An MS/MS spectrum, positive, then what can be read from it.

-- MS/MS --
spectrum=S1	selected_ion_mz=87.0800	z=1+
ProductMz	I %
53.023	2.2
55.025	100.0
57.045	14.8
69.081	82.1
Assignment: Best ion formula, uncertain: C5H11O+. A better scan would help confirm this. Some main peaks are unassigned, so the spectrum may be mixed. Retention time: 14.3 min.

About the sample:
Sample origin: Homo sapiens
Acquired on: LTQ Orbitrap Velos (Thermo Scientific)
Material: maternal plasma
Data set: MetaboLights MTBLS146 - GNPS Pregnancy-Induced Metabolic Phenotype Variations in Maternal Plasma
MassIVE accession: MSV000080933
